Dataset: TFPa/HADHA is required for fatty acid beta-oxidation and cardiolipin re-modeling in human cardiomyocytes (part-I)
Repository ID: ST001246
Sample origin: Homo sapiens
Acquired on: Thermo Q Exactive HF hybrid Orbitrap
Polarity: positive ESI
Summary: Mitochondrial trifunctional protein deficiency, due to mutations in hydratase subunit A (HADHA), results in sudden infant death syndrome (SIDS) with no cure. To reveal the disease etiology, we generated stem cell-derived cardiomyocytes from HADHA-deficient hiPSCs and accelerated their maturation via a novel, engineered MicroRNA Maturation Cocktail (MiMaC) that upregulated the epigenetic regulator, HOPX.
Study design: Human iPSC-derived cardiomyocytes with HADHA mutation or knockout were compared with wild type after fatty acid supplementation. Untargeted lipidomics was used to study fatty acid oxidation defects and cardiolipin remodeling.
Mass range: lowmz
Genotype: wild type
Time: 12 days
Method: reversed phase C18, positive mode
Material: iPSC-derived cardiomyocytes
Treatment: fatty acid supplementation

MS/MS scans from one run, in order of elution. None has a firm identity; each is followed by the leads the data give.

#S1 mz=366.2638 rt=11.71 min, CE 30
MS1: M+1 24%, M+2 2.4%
strong (>30%): 88.1121 [C5H14N+]
weak (<5%): 71.0855 [C5H11+]
Tentative composition C21H36NO4+.

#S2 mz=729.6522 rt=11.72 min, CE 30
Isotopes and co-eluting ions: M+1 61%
strong (>30%): 729.6514 [C49H86NaO2+ (precursor)]
medium (5-30%): 361.3067 [C22H42NaO2+]
weak (<5%): 81.0689 [C6H9+] 95.0857 [C7H11+] 109.1007 [C8H13+] 121.1006 [C9H13+] 140.9232 147.1163 [C11H15+] 161.1321 [C12H17+] 175.1485 [C13H19+] 188.1367 218.9535 225.8382 369.3527
Tentatively the lipid CE 22:1 (C49H86O2, [M+Na]+).

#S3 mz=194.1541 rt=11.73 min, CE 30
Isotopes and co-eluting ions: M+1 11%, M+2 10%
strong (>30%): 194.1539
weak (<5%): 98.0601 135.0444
Tentative composition C12H20NO+. A better scan would help confirm this.

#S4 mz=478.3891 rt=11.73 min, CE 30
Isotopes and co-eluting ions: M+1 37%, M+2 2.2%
strong (>30%): 88.1121 [C5H14N+]
Tentative composition C29H52NO4+. Likely class: Steroids and steroid derivatives.

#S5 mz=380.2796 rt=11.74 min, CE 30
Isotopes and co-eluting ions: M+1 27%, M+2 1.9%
strong (>30%): 102.1278 [C6H16N+]
medium (5-30%): 85.1012 [C6H13+]
weak (<5%): 213.0645
Tentative composition C22H38NO4+.

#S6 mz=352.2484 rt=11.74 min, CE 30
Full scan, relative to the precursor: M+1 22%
strong (>30%): 74.0964 [C4H12N+]
medium (5-30%): 80.9479
Tentative composition C20H34NO4+.

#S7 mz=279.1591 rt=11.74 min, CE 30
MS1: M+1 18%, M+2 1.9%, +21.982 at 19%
strong (>30%): 149.0233 [C8H5O3+]
Tentatively Dibutyl phthalate, CCCCOC(=O)c1ccccc1C(=O)OCCCC or a related isomer (C16H22O4, [M+H]+).
Structure candidates for C16H22O4 [M+H]+, most likely first: Dibutyl phthalate, CCCCOC(=O)c1ccccc1C(=O)OCCCC, p=44%; Diisobutyl phthalate, CC(C)COC(=O)c1ccccc1C(=O)OCC(C)C, p=5%; Octyl hydrogen phthalate, CCCCCCCCOC(=O)c1ccccc1C(=O)O, p=5%; none of these, p=46%

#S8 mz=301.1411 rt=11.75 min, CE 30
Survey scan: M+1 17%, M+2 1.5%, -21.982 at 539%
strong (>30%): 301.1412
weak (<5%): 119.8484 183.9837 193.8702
The ion is C16H22NaO4+. Another ion of the same compound would help confirm this.
